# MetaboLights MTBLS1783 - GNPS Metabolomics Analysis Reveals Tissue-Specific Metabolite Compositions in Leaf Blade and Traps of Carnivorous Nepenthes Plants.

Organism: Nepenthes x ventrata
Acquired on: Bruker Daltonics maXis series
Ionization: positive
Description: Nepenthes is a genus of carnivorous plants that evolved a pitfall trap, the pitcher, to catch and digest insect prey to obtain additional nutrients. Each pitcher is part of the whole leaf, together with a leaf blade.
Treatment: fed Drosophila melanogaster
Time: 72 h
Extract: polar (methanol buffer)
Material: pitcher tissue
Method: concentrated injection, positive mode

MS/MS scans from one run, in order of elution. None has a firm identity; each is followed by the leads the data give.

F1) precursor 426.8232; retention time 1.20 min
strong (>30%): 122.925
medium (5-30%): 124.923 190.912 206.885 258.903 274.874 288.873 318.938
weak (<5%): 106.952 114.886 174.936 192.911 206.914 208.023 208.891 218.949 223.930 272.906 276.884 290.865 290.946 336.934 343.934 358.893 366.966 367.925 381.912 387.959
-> Likely inorganic or metal-containing ion.

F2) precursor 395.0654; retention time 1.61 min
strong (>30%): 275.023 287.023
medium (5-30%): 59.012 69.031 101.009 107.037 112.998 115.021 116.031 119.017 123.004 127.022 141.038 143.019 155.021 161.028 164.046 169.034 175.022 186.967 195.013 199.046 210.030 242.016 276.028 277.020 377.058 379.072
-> Small ions: 59.012 C2H3O2+.

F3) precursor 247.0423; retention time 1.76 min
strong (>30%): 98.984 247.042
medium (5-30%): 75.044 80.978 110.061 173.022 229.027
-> Likely formula C7H12O8 ([M+Na]+, ion C7H12NaO8+). This ion alone may not settle the call.

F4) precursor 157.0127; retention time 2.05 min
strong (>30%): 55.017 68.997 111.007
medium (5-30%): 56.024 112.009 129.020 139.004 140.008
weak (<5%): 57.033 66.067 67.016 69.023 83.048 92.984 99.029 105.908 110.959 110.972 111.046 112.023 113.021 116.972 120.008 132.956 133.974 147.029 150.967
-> Losses from the precursor: CH2O2 to 111.007. The ion is C6H5O5+. A better scan would help confirm this.
Ranked candidates for C6H8O7 [M+H-2H2O]+: Citric acid, O=C(O)CC(O)(CC(=O)O)C(=O)O: 0.21; something else: 0.79

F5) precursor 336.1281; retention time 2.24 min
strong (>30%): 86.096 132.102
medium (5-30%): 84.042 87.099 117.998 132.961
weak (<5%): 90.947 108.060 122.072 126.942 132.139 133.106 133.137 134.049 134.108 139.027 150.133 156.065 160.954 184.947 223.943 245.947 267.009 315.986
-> Small ions: 132.102 C6H14NO2+, 86.096 C5H12N+.

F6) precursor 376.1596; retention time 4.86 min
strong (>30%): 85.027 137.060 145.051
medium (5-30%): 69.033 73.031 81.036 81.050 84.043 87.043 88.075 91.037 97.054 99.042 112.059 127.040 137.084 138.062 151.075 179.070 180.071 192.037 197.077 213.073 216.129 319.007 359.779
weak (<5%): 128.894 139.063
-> Main product ions: 179.070 C10H11O3+, 151.075 C9H11O2+, 85.027 C4H5O2+, 69.033 C4H5O+. The ion is C16H26NO9+.

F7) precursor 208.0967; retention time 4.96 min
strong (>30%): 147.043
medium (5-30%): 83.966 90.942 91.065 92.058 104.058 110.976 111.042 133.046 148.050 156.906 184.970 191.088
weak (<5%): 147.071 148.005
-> Ion formula probably C11H14NO3+.

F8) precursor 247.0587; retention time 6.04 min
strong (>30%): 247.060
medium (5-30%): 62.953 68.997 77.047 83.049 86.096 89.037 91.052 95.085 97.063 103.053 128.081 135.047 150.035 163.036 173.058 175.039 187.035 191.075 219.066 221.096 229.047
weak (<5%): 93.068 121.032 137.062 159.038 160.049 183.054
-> Losses from the precursor: C2H2O3 to 173.058. Small ions: 103.053 C8H7+, 95.085 C7H11+, 86.096 C5H12N+.
